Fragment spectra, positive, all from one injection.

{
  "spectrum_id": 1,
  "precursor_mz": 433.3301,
  "ms2": [[99.0327, 5], [149.0211, 100, "C8H5O3+"], [150.0233, 13], [167.0300, 8], [184.0721, 25, "C9H12O4+•"], [262.2522, 5], [264.2630, 7], [431.2502, 8]]
}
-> Tentative composition C27H45O4+. tR 9.5 min.
Ranked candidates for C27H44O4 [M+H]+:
2-O-decyl 1-O-nonyl benzene-1,2-dicarboxylate, CCCCCCCCCCOC(=O)c1ccccc1C(=O)OCCCCCCCCC (0.11)
other (0.89)

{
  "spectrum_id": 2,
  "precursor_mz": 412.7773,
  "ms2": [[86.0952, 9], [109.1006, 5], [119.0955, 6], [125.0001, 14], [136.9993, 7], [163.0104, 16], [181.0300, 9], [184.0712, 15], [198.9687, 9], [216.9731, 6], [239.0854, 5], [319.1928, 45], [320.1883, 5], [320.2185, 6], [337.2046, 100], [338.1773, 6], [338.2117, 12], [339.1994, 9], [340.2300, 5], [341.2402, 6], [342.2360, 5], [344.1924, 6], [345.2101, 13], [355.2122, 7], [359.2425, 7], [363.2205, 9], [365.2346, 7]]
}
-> By mass alone: 109.1006 C8H13+, 86.0952 C5H12N+. tR 6.7 min.

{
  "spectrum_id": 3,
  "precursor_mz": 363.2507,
  "ms2": [[149.0214, 100, "C8H5O3+"], [150.0231, 16], [153.9907, 5], [184.0702, 23]]
}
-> Tentatively Diheptyl phthalate, CCCCCCCOC(=O)c1ccccc1C(=O)OCCCCCCC or a related isomer (C22H34O4, [M+H]+). Class: Benzene and substituted derivatives. tR 8.6 min.
Ranked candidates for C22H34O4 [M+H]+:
Diheptyl phthalate, CCCCCCCOC(=O)c1ccccc1C(=O)OCCCCCCC (0.17)
Hexyl octyl phthalate, CCCCCCCCOC(=O)c1ccccc1C(=O)OCCCCCC (0.08)
Diisoheptyl phthalate, CC(C)CCCCOC(=O)c1ccccc1C(=O)OCCCCC(C)C (0.07)
diheptan-4-yl benzene-1,2-dicarboxylate, CCCC(CCC)OC(=O)c1ccccc1C(=O)OC(CCC)CCC (0.05)
2-tetradecoxycarbonylbenzoic acid, CCCCCCCCCCCCCCOC(=O)c1ccccc1C(=O)O (0.04)
other (0.59)

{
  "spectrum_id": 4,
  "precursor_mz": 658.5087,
  "ms2": [[89.0560, 16], [95.0482, 6, "C6H7O+"], [117.0893, 6, "C6H13O2+"], [131.0679, 6], [133.0846, 55, "C6H13O3+"], [134.0875, 6], [139.0708, 5], [177.1113, 50, "C8H17O4+"], [178.1136, 6], [183.2104, 9, "C13H27+"], [184.0708, 12, "C9H12O4+•"], [199.1025, 6], [219.1231, 6], [227.2363, 13, "C15H31O+"], [243.1204, 6, "C12H19O5+"], [271.2659, 22], [283.2614, 11, "C18H35O2+"], [309.2773, 100, "C20H37O2+"], [310.2831, 25], [311.2753, 8], [315.2881, 6, "C19H39O3+"], [353.2120, 6], [437.2440, 6], [481.2583, 7], [481.2961, 6], [569.3187, 6], [641.4749, 9, "C33H69O11+ (loss of NH3)"], [658.5009, 7, "C33H72NO11+ precursor"]]
}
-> Tentatively C13-Alcohol-10-ethoxylate, CCCCCCCCCCCCCOCCOCCOCCOCCOCCOCCOCCOCCOCCOCCO or a related isomer (C33H68O11, [M+NH4]+). Class: Organooxygen compounds. tR 7.5 min.
Ranked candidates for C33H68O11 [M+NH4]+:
C13-Alcohol-10-ethoxylate, CCCCCCCCCCCCCOCCOCCOCCOCCOCCOCCOCCOCCOCCOCCO (0.25)
CCCCCCCCCCCC(C)OCCOCCOCCOCCOCCOCCOCCOCCOCCOCCO (0.04)
CCCCCCCOCCOCCOCCOCCOCC(O)COCCOCCOCCOCCOCCCCCCC (0.04)
CCCCCCCOCCOCCOCCOCCOCCOCCOCCOCCOCCOCCOCCCCCC (0.03)
other (0.64)

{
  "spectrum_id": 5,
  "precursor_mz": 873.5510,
  "ms2": [[133.0848, 13], [177.1109, 10], [184.0710, 10], [265.2488, 4], [309.2765, 100, "C20H37O2+"], [310.2806, 25], [349.1802, 5], [375.1958, 4], [437.2344, 5], [481.2582, 6], [525.2853, 4], [569.3051, 3]]
}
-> Tentatively the lipid PI 37:4 (C46H81O13P, [M+H]+). The call may need more than this one scan. tR 7.5 min.

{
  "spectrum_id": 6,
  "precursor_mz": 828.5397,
  "ms2": [[133.0840, 5], [146.9796, 14, "C3HNO6+•"], [177.1082, 4], [184.0717, 100, "C5H15NO4P+"], [185.0750, 6], [307.2613, 5, "C20H35O2+"], [309.2729, 13], [393.2123, 4], [478.3267, 3], [481.2569, 4], [506.3500, 4], [525.2885, 4], [645.4897, 8], [646.4902, 4], [647.4986, 4], [769.4884, 3]]
}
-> Tentative composition C44H79NO11P+. tR 7.3 min.
Ranked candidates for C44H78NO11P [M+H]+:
CCCCCC=CCC1C(=CC2OC2CCCC(=O)OC(COC(=O)CCCCCCCCCCCCCCC)COP(=O)([O-])OCC[N+](C)(C)C)C(=O)CC1O (0.34)
other (0.66)

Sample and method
Species: Homo sapiens
Mass spectrometer: maXis
Study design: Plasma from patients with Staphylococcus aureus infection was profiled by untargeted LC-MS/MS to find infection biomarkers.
Material: plasma
Data set: S aureus infection biomarkers
Tags: GNPS, Metabolomics, plasma, human
